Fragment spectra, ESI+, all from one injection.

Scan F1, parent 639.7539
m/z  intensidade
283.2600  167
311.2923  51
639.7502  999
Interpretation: Reads as inorganic or metal-containing ion. This scan alone may not settle the call. Eluted at 568 s.

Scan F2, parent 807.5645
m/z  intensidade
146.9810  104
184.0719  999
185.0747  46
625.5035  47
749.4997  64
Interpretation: Best ion formula, uncertain: C45H80N2O8P+. This ion alone may not settle the call. Eluted at 572 s.

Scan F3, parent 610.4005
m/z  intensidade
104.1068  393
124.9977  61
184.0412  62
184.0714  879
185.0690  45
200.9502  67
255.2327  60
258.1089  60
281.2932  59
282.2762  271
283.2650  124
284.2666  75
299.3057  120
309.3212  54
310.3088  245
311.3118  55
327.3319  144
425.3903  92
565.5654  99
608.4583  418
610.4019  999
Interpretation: Best ion formula, uncertain: C35H58NNaO4P+. This scan alone may not settle the call. Eluted at 574 s.

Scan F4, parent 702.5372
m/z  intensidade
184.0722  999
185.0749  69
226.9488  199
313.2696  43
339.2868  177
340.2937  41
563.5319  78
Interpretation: Best ion formula, uncertain: C39H75NO7P+. The selected precursor is its M+2 isotope peak. Eluted at 575 s.

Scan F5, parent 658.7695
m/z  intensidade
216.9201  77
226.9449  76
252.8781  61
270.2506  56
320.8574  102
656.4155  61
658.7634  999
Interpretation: Reads as inorganic or metal-containing ion. This scan alone may not settle the call. Eluted at 577 s.

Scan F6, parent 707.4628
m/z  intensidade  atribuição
164.0075  139
184.0717  156
226.9495  95
528.4622  92
551.3274  80
563.5301  140
564.5364  75
569.4499  82  C32H62N2O4P+
707.4624  999  precursor
Interpretation: Best ion formula, uncertain: C35H68N2O10P+. Eluted at 586 s.

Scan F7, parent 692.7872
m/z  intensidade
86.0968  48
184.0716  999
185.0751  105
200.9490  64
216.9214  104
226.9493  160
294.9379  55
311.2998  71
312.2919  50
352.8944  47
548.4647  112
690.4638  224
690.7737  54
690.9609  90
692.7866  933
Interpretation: Reads as inorganic or metal-containing ion. This scan alone may not settle the call. Eluted at 587 s.

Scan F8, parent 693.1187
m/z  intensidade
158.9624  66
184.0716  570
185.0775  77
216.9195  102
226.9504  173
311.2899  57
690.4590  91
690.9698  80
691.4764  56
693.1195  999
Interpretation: Reads as inorganic or metal-containing ion. This scan alone may not settle the call. Eluted at 588 s.

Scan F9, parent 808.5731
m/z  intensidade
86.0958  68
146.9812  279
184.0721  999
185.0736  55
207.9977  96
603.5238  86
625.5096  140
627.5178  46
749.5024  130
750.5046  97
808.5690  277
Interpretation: Best ion formula, uncertain: C46H81NO8P+. The selected precursor is its M+2 isotope peak. Eluted at 593 s.

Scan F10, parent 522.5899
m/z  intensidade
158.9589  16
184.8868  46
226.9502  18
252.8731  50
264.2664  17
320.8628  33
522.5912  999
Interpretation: Reads as inorganic or metal-containing ion. Eluted at 594 s.

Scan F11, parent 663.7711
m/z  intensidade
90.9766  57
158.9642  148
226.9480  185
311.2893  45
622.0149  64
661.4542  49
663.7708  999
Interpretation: Reads as inorganic or metal-containing ion. This scan alone may not settle the call. Eluted at 596 s.

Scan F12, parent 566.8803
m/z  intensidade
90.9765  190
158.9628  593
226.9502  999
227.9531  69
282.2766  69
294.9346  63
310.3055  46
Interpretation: Reads as inorganic or metal-containing ion. Eluted at 604 s.

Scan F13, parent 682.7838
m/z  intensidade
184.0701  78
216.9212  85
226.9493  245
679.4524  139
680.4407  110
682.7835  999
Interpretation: Reads as inorganic or metal-containing ion. This scan alone may not settle the call. Eluted at 608 s.

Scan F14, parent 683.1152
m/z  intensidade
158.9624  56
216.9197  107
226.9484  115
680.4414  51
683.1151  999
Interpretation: Reads as inorganic or metal-containing ion. Eluted at 609 s.

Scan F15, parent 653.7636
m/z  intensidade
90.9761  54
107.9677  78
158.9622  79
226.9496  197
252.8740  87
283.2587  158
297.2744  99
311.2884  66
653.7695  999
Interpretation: Reads as inorganic or metal-containing ion. This scan alone may not settle the call. Eluted at 614 s.

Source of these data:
Source: Mus musculus
Acquired on: impact
Study design: Untargeted metabolomics of mouse reproductive tract tissue after vaginal colonization with GBS, Candida or Trichomonas. Tissues sampled are vagina, cervix and uterus at different days post colonization.
Preparation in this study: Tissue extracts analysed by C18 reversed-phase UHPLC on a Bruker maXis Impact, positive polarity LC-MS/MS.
Method: C18 RP-UHPLC positive maXis Impact
Treatment: Trichomonas colonization
Material: vagina
Keywords: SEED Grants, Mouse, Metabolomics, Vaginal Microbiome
